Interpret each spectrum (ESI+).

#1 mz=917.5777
503.2436:100 565.2436:83[C33H33N4O5+] 579.2604:70[C34H35N4O5+] 639.2804:53[C36H39N4O7+] 607.2526:48[C35H35N4O6+] 885.5490:44[C55H73N4O6+ loss of CH4O] 521.2559:34 465.2256:32 547.2332:31[C33H31N4O4+] 552.2728:29 917.5739:29[C56H77N4O7+ precursor] 479.2435:21 606.2477:17[C37H36NO7+] 491.2068:13
Best ion formula, uncertain: C56H77N4O7+. Retention 11.8 min.
Ranked candidates for C56H76N4O7 [M+H]+: C=Cc1c(C)c2cc3nc(c4c5nc(cc6[nH]c(cc1[nH]2)c(C)c6CC)C(C)=C5C(=O)OC4(OC)C(=O)OC)C(CCC(=O)OCC=C(C)CCCC(C)CCCC(C)CCCC(C)C)C3C (27%); C=Cc1c2[nH]c(c1C)C=C1N=C(C(=C(O)C(=O)OC)C3=NC(=CC4=NC(=C2)C(C)=C4CC)C(C)=C3C(=O)OC)C(CCC(=O)OCC=C(C)CCCC(C)CCCC(C)CCCC(C)C)C1C (4%); other (69%)

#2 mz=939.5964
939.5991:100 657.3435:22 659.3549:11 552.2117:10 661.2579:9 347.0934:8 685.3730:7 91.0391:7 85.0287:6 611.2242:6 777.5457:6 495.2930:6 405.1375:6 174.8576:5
Mass differences fit C6H10O5 to 777.5457. By mass alone: 91.0391 C3H7O3+, 85.0287 C4H5O2+. No formula scored well. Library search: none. Retention 10.5 min.

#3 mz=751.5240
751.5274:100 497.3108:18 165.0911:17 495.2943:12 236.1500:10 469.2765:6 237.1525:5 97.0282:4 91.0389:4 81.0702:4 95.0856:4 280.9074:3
Best ion formula, uncertain: C41H77NaO8P+. Retention 11.1 min.

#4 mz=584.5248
447.4189:100 95.0855:50[C7H11+] 81.0701:33[C6H9+] 109.1012:33[C8H13+] 429.4088:31 135.1166:21[C10H15+] 411.3979:20 121.1011:19[C9H13+] 121.0860:16[C5H13O3+] 83.0856:16[C6H11+] 97.1012:13[C7H13+] 123.1169:12[C9H15+] 149.1320:12[C11H17+] 93.0699:12[C7H9+]
Likely formula C35H66O5 ([M+NH4]+, ion C35H70NO5+). Retention 10.9 min.

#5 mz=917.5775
621.2701:100[C36H37N4O6+] 639.2800:36[C36H39N4O7+] 589.2444:20[C35H33N4O5+] 638.2737:17[C36H38N4O7+•] 899.5660:15[C56H75N4O6+ loss of H2O] 500.2185:15[C29H30N3O5+] 533.2529:14 561.2527:11[C36H35NO5+•] 579.2607:9[C34H35N4O5+] 917.5781:7[C56H77N4O7+ precursor] 530.2274:7[C30H32N3O6+] 574.2232:6[C36H32NO6+] 774.3470:5 551.2337:5
Best ion formula, uncertain: C56H77N4O7+. Retention 10.6 min.

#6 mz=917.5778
621.2699:100[C36H37N4O6+] 639.2823:39[C36H39N4O7+] 500.2205:19 589.2465:17[C35H33N4O5+] 638.2701:12 533.2520:11 899.5602:11 579.2585:11[C34H35N4O5+] 561.2467:7 518.2278:7[C29H32N3O6+] 388.0092:6 545.2544:5 530.2320:5[C35H32NO4+] 326.0931:5[C20H12N3O2+]
Best ion formula, uncertain: C56H77N4O7+. Retention 10.5 min.

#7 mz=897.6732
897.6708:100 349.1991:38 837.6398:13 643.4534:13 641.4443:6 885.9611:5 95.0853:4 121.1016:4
By mass alone: 121.1016 C9H13+, 95.0853 C7H11+. No formula scored well. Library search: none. Retention 11.3 min.

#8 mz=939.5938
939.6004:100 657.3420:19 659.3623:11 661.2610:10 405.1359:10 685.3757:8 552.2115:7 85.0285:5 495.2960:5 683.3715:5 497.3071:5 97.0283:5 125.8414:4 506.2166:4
By mass alone: 97.0283 C5H5O2+, 85.0285 C4H5O2+. No formula scored well. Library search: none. Retention 10.4 min.

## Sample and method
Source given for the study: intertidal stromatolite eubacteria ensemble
Instrument: Q Exactive
Preparation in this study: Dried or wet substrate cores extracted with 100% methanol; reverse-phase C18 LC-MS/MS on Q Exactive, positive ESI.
Run details: extract: methanol (100%); method: C18 reverse phase, positive ESI, Q Exactive; setting: Middle of pool; time: day 2; material: stromatolite substrate core; core depth: middle
Study: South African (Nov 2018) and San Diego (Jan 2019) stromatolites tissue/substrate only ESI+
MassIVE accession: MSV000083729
